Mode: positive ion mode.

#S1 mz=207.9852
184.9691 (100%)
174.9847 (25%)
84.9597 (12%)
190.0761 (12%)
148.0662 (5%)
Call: Reads as inorganic or metal-containing ion. (p = 0.80). Retention 0.8 min.

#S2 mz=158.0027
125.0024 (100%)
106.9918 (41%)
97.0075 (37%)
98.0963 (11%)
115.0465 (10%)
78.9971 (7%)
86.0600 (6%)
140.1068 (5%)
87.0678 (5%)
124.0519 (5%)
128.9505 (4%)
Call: No confident match or formula. Retention 0.9 min.

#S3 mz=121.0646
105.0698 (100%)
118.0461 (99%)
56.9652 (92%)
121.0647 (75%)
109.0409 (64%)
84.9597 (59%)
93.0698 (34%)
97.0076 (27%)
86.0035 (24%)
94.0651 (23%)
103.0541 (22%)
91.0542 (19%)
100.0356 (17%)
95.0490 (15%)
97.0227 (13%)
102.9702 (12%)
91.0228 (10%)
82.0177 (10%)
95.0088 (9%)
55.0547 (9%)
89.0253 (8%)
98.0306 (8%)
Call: The ion is C8H9O+. Some main peaks are unassigned, so the spectrum may be mixed. Retention 0.9 min.

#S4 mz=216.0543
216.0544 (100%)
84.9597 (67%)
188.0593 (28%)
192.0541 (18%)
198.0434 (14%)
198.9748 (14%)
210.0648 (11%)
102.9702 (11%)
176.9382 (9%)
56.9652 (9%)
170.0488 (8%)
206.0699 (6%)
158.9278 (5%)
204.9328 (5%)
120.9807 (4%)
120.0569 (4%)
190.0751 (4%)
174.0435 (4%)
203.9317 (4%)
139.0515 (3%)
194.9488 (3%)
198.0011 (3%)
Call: Likely calcium adduct ion: CaC7H14NO4+. (p = 0.62). Retention 0.9 min.

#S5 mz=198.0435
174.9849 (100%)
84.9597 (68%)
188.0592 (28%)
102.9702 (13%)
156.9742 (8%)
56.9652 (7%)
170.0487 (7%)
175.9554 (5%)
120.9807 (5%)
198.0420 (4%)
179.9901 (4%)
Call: Likely calcium adduct ion: CaC7H12NO3+. (p = 0.57). Retention 0.9 min.

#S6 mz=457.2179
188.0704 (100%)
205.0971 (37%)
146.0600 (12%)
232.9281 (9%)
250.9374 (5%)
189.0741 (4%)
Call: Best ion formula, uncertain: C21H33N2O9+. This scan alone may not settle the call. (p = 0.76). Retention 1.0 min.
Annotated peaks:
205.0971 = C11H13N2O2+
188.0704 = C11H10NO2+
146.0600 = C9H8NO+

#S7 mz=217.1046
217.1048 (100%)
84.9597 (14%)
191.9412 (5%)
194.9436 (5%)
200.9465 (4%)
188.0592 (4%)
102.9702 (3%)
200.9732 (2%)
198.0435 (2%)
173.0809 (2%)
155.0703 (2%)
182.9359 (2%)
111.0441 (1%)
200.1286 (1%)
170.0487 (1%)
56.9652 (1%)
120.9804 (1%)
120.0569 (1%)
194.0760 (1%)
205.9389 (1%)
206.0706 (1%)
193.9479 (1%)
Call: Reads as inorganic or metal-containing ion. (p = 0.80). Retention 1.0 min.

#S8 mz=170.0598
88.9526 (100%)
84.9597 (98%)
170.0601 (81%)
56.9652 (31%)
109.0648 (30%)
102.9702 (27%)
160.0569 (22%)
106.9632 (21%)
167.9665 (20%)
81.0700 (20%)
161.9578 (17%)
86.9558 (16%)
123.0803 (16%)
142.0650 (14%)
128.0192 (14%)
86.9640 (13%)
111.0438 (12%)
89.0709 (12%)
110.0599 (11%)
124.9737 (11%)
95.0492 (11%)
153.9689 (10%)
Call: Best ion formula, uncertain: C11H8NO+. This scan alone may not settle the call. Some main peaks are unassigned, so the spectrum may be mixed. Retention 1.0 min.

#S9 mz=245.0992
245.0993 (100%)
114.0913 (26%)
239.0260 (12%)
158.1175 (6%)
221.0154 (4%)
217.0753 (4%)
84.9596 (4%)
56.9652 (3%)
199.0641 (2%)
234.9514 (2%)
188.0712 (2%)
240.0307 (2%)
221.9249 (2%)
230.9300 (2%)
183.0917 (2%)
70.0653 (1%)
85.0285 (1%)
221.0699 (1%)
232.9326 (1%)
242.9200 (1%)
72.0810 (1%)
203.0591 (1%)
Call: Best ion formula, uncertain: C9H18NaO6+. Another ion of the same compound would help confirm this. Retention 1.0 min.

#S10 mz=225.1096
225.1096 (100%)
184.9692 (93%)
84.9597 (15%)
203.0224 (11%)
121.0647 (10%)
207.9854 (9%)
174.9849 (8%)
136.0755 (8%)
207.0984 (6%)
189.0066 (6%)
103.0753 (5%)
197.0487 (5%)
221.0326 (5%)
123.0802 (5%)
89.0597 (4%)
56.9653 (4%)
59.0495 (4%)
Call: Best ion formula, uncertain: C10H18NaO4+. Another ion of the same compound would help confirm this. Some main peaks are unassigned, so the spectrum may be mixed. Retention 1.0 min.

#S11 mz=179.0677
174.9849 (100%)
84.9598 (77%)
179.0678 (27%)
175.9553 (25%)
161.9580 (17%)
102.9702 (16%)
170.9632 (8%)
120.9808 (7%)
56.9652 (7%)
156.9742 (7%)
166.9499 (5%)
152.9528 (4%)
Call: The ion is C8H12NaO3+. Another ion of the same compound would help confirm this. Some main peaks are unassigned, so the spectrum may be mixed. Retention 1.0 min.

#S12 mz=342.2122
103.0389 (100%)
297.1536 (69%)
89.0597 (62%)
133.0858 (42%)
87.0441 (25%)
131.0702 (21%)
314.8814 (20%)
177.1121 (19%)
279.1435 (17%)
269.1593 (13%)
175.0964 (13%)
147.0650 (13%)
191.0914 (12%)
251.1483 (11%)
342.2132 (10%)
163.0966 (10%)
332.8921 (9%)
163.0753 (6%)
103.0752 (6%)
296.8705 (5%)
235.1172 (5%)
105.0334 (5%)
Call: [M+NH4]+ of C14H28O8; a weak lead is CCOC(=O)COCCOCCOCCOCCOCCO or something close to it. (p = 0.51). Retention 1.0 min.
Possible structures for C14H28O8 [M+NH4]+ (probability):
CCOC(=O)COCCOCCOCCOCCOCCO, p=42%
not listed, p=58%
Annotated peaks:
342.2132 = precursor
297.1536 = C12H25O8+ (loss of C2H7N)
279.1435 = C12H23O7+ (loss of C2H9NO)
269.1593 = C11H25O7+ (loss of C3H7NO)
251.1483 = C11H23O6+ (loss of C3H9NO2)
177.1121 = C8H17O4+
175.0964 = C8H15O4+
163.0966 = C7H15O4+
163.0753 = C10H11O2+
147.0650 = C6H11O4+
131.0702 = C6H11O3+
105.0334 = C7H5O+
103.0752 = C5H11O2+
103.0389 = C4H7O3+
89.0597 = C4H9O2+
87.0441 = C4H7O2+

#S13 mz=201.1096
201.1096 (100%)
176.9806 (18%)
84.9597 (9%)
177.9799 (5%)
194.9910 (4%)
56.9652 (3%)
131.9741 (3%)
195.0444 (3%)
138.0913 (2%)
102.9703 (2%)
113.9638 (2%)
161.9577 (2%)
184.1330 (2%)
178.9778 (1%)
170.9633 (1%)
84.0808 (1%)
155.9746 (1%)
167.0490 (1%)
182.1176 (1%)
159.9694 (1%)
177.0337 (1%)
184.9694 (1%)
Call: Small ions: 84.0808 C5H10N+. Retention 1.0 min.

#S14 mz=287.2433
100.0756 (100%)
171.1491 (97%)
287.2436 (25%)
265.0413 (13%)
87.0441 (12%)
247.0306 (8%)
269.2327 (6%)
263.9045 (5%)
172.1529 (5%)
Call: [M+H]+ of C14H30N4O2, probably N1,N12-Diacetylspermine, CC(=O)NCCCNCCCCNCCCNC(C)=O. Likely class: Carboximidic acids and derivatives. (p = 0.71). Retention 1.0 min.
Possible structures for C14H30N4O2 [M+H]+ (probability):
N1,N12-Diacetylspermine, CC(=O)NCCCNCCCCNCCCNC(C)=O, p=71%
not listed, p=29%
Annotated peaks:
287.2436 = precursor
269.2327 = C14H29N4O+ (loss of H2O)
171.1491 = C9H19N2O+ (*CCCCNCCCNC(C)=O)
100.0756 = C5H10NO+ (*CCCNC(C)=O)
87.0441 = C4H7O2+

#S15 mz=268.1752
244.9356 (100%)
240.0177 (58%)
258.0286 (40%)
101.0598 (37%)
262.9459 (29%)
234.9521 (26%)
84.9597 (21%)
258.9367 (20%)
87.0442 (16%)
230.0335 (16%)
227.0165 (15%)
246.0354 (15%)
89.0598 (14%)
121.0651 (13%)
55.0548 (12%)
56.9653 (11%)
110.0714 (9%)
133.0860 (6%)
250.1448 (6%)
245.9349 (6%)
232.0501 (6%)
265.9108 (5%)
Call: Best ion formula, uncertain: C11H26NO6+. Another ion of the same compound would help confirm this. Some main peaks are unassigned, so the spectrum may be mixed. Retention 1.0 min.

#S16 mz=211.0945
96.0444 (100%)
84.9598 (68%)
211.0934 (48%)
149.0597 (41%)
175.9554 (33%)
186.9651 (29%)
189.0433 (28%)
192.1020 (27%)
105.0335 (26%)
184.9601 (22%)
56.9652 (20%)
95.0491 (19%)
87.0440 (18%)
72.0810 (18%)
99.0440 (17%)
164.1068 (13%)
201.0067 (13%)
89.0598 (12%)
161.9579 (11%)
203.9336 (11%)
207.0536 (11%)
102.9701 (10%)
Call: Small ions: 99.0440 C5H7O2+, 95.0491 C6H7O+, 89.0598 C4H9O2+, 87.0440 C4H7O2+, 72.0810 C4H10N+. Retention 1.1 min.

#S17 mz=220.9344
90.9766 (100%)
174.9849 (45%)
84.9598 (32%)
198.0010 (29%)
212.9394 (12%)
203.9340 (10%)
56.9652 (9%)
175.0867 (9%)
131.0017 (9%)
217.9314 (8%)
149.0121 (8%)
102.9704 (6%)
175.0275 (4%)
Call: Reads as inorganic or metal-containing ion. (p = 0.80). Retention 1.1 min.

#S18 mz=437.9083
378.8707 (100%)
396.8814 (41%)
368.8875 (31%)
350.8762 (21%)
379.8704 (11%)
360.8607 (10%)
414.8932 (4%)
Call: Reads as inorganic or metal-containing ion. (p = 0.80). Retention 1.1 min.

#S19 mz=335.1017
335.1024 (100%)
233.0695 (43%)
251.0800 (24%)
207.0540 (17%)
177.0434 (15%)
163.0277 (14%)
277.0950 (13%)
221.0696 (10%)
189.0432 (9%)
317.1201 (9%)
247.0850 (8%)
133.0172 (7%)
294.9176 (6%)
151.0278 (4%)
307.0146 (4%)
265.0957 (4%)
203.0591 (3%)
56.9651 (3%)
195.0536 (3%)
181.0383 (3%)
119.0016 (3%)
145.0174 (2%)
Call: Reads as metal adduct ion. (p = 0.61). Retention 1.1 min.

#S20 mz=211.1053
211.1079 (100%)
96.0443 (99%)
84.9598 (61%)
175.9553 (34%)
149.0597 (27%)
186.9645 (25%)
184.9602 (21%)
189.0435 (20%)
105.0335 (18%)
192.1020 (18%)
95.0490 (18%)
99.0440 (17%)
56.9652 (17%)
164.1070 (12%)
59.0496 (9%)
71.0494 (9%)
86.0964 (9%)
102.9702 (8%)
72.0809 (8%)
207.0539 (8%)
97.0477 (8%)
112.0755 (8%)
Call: Small ions: 112.0755 C6H10NO+, 99.0440 C5H7O2+, 86.0964 C5H12N+, 72.0809 C4H10N+, 71.0494 C4H7O+, 59.0496 C3H7O+. Retention 1.1 min.

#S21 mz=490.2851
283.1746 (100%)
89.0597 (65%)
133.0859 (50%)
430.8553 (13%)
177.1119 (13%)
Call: Best ion formula, uncertain: C20H44NO12+. This spectrum alone may not be enough to confirm it. (p = 0.51). Retention 1.1 min.
Annotated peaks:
283.1746 = C12H27O7+
177.1119 = C8H17O4+
89.0597 = C4H9O2+

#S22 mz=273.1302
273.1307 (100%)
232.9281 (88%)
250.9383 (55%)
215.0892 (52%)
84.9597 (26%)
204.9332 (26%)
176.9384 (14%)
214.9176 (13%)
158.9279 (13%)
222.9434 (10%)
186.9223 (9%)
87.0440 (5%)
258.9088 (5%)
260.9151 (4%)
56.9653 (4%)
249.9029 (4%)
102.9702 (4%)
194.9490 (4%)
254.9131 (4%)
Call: Reads as inorganic or metal-containing ion. (p = 0.80). Retention 1.1 min.

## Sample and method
Organism or sample type: Homo sapiens
MS platform: Q Exactive
Study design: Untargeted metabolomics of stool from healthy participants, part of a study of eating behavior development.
Sample metadata: method: C18 RP-UHPLC, Q Exactive, positive mode; extract: ethanol-water (9:1); material: stool; clinical group: healthy
Study: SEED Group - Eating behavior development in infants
Tags: Metabolomics
